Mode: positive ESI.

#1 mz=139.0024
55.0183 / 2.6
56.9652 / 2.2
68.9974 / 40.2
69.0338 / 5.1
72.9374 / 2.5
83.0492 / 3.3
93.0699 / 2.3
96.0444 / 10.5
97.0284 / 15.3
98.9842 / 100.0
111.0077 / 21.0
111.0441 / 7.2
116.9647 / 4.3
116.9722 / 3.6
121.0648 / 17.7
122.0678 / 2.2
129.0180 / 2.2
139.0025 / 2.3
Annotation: Tentative composition C6H3O4+. Much of the strong signal is not assigned to this ion. Retention time: 0.5 min.

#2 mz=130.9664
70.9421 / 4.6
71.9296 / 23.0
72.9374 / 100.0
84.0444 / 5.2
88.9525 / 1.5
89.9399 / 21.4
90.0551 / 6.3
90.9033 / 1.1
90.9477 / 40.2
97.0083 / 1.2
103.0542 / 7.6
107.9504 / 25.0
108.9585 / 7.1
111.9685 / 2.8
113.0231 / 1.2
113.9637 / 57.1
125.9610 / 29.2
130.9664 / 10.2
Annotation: Reads as inorganic or metal-containing ion. Retention time: 0.6 min.

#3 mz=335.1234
117.0546 / 14.3 = C5H9O3+
161.1076 / 27.3 = C10H13N2+
173.1073 / 15.6 = C11H13N2+
175.0868 / 75.4 = C10H11N2O+
189.1023 / 100.0 = C11H13N2O+
214.1104 / 13.7 = C13H14N2O+•
215.1180 / 17.5 = C13H15N2O+
217.0975 / 80.9 = C12H13N2O2+
227.1178 / 49.4 = C14H15N2O+
231.1130 / 14.3 = C13H15N2O2+
232.1204 / 13.5 = C13H16N2O2+•
245.1289 / 14.3 = C14H17N2O2+
255.1134 / 19.7 = C15H15N2O2+
260.1153 / 29.2 = C14H16N2O3+•
261.1229 / 39.8 = C14H17N2O3+
263.1387 / 56.9 = C14H19N2O3+
273.1242 / 15.9 = C15H17N2O3+
291.1334 / 47.1 = C15H19N2O4+
Annotation: Tentative composition C16H19N2O6+. Retention time: 0.7 min.

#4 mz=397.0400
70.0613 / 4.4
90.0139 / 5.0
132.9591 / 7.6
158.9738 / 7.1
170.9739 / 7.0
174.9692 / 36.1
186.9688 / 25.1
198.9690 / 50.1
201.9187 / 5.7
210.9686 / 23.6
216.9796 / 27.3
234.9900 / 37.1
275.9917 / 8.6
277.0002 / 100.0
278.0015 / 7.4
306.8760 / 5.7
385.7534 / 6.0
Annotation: Reads as inorganic or metal-containing ion. Retention time: 0.5 min.

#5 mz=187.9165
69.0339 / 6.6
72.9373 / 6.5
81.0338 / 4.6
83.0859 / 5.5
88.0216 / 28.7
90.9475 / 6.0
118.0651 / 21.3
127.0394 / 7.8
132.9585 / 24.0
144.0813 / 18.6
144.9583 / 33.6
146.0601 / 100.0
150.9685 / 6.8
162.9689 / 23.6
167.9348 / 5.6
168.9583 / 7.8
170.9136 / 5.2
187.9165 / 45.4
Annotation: Unknown. Retention time: 0.6 min.

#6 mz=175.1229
69.0339 / 1.6
72.9377 / 1.6
88.0218 / 2.4
90.9480 / 2.6
94.0655 / 5.7 = C6H8N+
119.0494 / 2.0
129.0184 / 3.3
130.0322 / 3.3
130.0652 / 1.9 = C9H8N+
132.9583 / 29.4
139.0022 / 2.6
147.0438 / 4.3
148.1120 / 33.7 = C10H14N+
150.9685 / 12.5
151.9368 / 2.2
158.0965 / 15.7 = C11H12N+
175.1230 / 100.0 = precursor
Annotation: The ion is C11H15N2+. A better scan would help confirm this. Retention time: 0.7 min.

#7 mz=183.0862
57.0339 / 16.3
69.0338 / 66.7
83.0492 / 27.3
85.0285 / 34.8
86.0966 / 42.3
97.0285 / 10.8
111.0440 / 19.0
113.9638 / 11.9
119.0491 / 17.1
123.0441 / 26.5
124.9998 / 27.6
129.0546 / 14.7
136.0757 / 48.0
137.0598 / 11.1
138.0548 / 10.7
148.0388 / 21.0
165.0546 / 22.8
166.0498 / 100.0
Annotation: Mass differences fit 3 H2O to 129.0546. Small ions: 138.0548 C7H8NO2+, 57.0339 C3H5O+. Retention time: 0.5 min.

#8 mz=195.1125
58.0656 / 2.8 = C3H8N+
70.0654 / 6.6 = C4H8N+
81.0334 / 1.5 = C5H5O+
97.0285 / 4.2 = C5H5O2+
98.0600 / 5.3 = C5H8NO+
107.0490 / 1.4 = C7H7O+
121.0648 / 2.3 = C8H9O+
122.0269 / 1.6
125.0710 / 10.8 = C6H9N2O+
135.0441 / 9.7 = C8H7O2+
136.0475 / 1.7
149.0594 / 1.9 = C9H9O2+
155.0187 / 1.8
167.1179 / 14.5 = C9H15N2O+
172.9520 / 1.4
173.0297 / 0.7
177.0546 / 2.6
195.1126 / 100.0 = precursor
Annotation: [M+H]+ of C10H14N2O2; a weak lead is O=C1C2CCCN2C(=O)C2CCCN12 or something close to it. Retention time: 0.4 min.
Ranked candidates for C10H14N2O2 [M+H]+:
  O=C1C2CCCN2C(=O)C2CCCN12 (0.52)
  C=CCC1NC(=O)C2CCCN2C1=O (0.15)
  O=C1NC(C2CC2)C(=O)N2CCCC12 (0.03)
  not listed (0.30)

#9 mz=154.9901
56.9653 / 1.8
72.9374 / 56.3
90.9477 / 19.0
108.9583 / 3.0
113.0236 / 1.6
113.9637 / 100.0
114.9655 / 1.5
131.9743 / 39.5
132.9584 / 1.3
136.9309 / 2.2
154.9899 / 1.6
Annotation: Reads as inorganic or metal-containing ion. Retention time: 0.7 min.

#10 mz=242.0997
83.0606 / 3.6
86.0967 / 0.6 = C5H12N+
97.0286 / 0.7 = C5H5O2+
112.0369 / 10.2 = C3H7NNaO2+
151.9833 / 0.6
153.0523 / 9.9 = C6H10NaO3+
224.0896 / 10.2 = C9H15NNaO4+
242.0999 / 100.0 = precursor
Annotation: [M+Na]+ of C9H17NO5, probably pantothenic acid, CC(C)(CO)C(O)C(=O)NCCC(=O)O. Retention time: 0.6 min.
Ranked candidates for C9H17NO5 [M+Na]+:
  pantothenic acid, CC(C)(CO)C(O)C(=O)NCCC(=O)O (0.84)
  not listed (0.16)

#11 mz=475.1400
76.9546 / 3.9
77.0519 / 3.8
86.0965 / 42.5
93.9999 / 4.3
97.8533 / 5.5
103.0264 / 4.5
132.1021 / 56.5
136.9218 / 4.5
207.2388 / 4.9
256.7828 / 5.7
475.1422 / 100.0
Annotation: Small ions: 132.1021 C6H14NO2+, 86.0965 C5H12N+. Often a marker: 86.0965 (leucine or isoleucine immonium); isomers are possible. Retention time: 0.5 min.

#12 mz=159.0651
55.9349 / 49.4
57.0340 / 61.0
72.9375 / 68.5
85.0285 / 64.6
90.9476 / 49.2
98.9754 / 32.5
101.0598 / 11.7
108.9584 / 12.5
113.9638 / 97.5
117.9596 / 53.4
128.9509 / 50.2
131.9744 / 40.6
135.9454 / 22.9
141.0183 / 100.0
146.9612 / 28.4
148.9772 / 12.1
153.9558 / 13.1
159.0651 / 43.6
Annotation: Tentative composition C7H11O4+. A better scan would help confirm this. Much of the strong signal is not assigned to this ion. Retention time: 0.5 min.

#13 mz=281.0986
102.0556 / 2.8
120.0656 / 10.4 = C4H10NO3+
136.0618 / 100.0 = C5H6N5+
162.0410 / 55.9 = C6H4N5O+
163.0448 / 2.6
281.0992 / 5.4 = precursor
Annotation: [M+H]+ of C10H12N6O4; best candidate, uncertain: 3-hydroxy-2-(7H-purin-6-ylcarbamoylamino)butanoic acid, CC(O)C(NC(=O)Nc1ncnc2nc[nH]c12)C(=O)O. Retention time: 0.8 min.
Ranked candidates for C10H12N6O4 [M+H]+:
  3-hydroxy-2-(7H-purin-6-ylcarbamoylamino)butanoic acid, CC(O)C(NC(=O)Nc1ncnc2nc[nH]c12)C(=O)O (0.66)
  not listed (0.34)

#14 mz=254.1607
70.0654 / 2.4
98.0600 / 2.0
125.0709 / 3.2
167.1178 / 7.7 = C9H15N2O+
194.1287 / 12.9 = C10H16N3O+
195.1127 / 100.0 = C10H15N2O2+
196.1162 / 5.1
212.1392 / 1.1
237.1346 / 5.0 = C11H17N4O2+
254.1610 / 87.5 = precursor
Annotation: [M+H]+ of C11H19N5O2; a weak lead is Verpacamide A, NC(N)=NCCCC1NC(=O)C2CCCN2C1=O or something close to it. Retention time: 0.4 min.
Ranked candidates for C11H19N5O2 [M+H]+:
  Verpacamide A, NC(N)=NCCCC1NC(=O)C2CCCN2C1=O (0.51)
  not listed (0.49)

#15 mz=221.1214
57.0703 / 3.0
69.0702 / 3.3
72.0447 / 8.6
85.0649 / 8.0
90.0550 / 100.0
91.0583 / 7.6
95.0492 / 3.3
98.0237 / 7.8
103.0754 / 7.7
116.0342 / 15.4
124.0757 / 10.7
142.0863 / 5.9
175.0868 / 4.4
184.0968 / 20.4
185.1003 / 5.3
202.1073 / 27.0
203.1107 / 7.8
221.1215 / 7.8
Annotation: [M+H]+ of C9H17NO5, probably pantothenic acid, CC(C)(CO)C(O)C(=O)NCCC(=O)O. What was isolated is the M+1 isotope of that ion. Retention time: 0.6 min.

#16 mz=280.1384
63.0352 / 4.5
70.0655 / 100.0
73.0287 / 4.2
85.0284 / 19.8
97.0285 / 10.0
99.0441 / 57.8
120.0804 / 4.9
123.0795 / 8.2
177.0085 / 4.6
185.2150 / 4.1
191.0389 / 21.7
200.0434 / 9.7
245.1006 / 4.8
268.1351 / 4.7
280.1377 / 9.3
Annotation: Tentative formulas, best first: C11H22NO7+ (58% of fragment height). If C11H22NO7+: fragment formulas: 99.0441 C5H7O2+, 97.0285 C5H5O2+, 85.0284 C4H5O2+, 73.0287 C3H5O2+. Retention time: 0.5 min.

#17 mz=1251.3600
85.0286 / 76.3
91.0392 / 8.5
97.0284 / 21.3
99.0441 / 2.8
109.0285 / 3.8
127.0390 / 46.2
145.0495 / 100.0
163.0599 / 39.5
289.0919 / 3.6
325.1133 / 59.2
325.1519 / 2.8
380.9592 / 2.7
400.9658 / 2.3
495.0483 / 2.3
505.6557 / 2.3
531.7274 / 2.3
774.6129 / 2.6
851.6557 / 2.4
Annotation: Small ions: 163.0599 C6H11O5+, 145.0495 C6H9O4+, 127.0390 C6H7O3+, 97.0284 C5H5O2+, 91.0392 C3H7O3+, 85.0286 C4H5O2+. Often a marker: 163.0599 (hexose oxonium); isomers are possible. Retention time: 0.5 min.

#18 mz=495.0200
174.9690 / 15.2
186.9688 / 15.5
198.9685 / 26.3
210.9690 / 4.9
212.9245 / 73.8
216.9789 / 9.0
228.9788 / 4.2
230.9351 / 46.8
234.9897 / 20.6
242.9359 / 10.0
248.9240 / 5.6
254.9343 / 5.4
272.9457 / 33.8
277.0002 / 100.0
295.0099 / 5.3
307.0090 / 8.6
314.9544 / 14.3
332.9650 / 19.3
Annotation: Reads as inorganic or metal-containing ion. Retention time: 0.5 min.

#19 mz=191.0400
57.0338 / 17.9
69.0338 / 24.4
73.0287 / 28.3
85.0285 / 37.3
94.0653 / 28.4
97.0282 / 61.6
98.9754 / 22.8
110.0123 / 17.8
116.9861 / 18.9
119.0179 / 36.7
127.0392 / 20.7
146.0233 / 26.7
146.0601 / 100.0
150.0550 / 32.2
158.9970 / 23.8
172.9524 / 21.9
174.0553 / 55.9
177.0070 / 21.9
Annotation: No annotation. Retention time: 0.5 min.

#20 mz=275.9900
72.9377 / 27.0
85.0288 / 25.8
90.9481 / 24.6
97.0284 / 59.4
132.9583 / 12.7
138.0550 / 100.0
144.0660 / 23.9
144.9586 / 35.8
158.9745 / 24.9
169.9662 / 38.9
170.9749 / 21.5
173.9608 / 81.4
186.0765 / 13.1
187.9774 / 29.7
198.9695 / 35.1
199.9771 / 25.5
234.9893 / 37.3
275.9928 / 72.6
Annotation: Reads as inorganic or metal-containing ion. Retention time: 0.5 min.

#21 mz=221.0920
57.0703 / 3.1
59.0496 / 2.8
69.0702 / 3.7
72.0446 / 8.5 = C3H6NO+
85.0648 / 8.0 = C5H9O+
90.0549 / 100.0 = C3H8NO2+
91.0581 / 5.6
95.0491 / 3.9
98.0236 / 9.2 = C4H4NO2+
103.0752 / 7.9
116.0341 / 15.2 = C4H6NO3+
124.0756 / 12.6 = C7H10NO+
142.0862 / 6.5
175.0865 / 6.3 = C10H11N2O+
184.0967 / 20.7
185.1002 / 3.4
202.1072 / 28.5
203.1106 / 5.5
Annotation: Tentative composition C11H13N2O3+. Retention time: 0.5 min.
Ranked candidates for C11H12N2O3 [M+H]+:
  Oxindolylalanine, NC(CC1C(=O)Nc2ccccc21)C(=O)O (0.15)
  not listed (0.85)

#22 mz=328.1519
60.0812 / 4.2 = C3H10N+
71.0495 / 3.8
86.0965 / 17.3 = C5H12N+
97.0287 / 1.2
104.1070 / 97.9 = C5H14NO+
105.1107 / 1.9
120.0808 / 1.2
124.9998 / 5.0 = C2H6O4P+
145.0858 / 10.9 = C7H13O3+
161.0129 / 1.1
172.9526 / 3.4
184.0734 / 100.0 = C5H15NO4P+
185.0764 / 1.4
196.0827 / 15.5
252.7381 / 1.1
264.1207 / 1.2
310.1411 / 6.6 = C12H25NO6P+
328.1523 / 14.3 = precursor
Annotation: A weak lead: LPC 4:0, C12H26NO7P, [M+H]+. Retention time: 0.6 min.

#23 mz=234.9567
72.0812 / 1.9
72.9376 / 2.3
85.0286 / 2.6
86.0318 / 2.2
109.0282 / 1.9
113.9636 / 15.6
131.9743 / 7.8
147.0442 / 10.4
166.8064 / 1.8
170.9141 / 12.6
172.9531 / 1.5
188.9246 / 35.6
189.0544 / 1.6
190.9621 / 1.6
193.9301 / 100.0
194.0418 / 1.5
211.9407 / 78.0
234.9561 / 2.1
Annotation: Reads as inorganic or metal-containing ion. Retention time: 0.7 min.

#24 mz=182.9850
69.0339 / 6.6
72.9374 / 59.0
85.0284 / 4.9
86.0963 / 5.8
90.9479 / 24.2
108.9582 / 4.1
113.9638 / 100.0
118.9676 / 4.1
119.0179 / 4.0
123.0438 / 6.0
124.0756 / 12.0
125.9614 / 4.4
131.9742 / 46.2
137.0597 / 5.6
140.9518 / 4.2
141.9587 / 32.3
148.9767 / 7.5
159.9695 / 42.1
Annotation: Reads as inorganic or metal-containing ion. Retention time: 0.7 min.

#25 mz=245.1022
55.0546 / 2.2
57.0340 / 2.8
61.0288 / 1.6
69.0338 / 63.0 = C4H5O+
71.0495 / 11.2 = C4H7O+
73.0289 / 1.5
81.0337 / 2.4
83.0494 / 11.4 = C5H7O+
85.0286 / 10.6 = C4H5O2+
99.0441 / 100.0 = C5H7O2+
100.0476 / 2.4
111.0444 / 4.6 = C6H7O2+
129.0548 / 21.1 = C6H9O3+
135.0243 / 1.3
181.0974 / 20.9
189.9125 / 1.3
216.7671 / 1.3
245.1005 / 2.2 = precursor
Annotation: Tentative composition C11H17O6+. Retention time: 0.5 min.
Ranked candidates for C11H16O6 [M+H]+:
  C=C(O)CCC(=O)OC1COC2C(O)COC12 (0.18)
  not listed (0.82)

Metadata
MS platform: Q Exactive
Preparation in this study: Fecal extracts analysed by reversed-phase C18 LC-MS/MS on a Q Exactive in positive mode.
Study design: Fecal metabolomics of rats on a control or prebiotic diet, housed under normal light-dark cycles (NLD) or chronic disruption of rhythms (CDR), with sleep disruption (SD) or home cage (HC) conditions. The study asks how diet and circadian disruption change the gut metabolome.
Sample metadata: run type: medium control
Project: ONR Primary - Rat - fecal
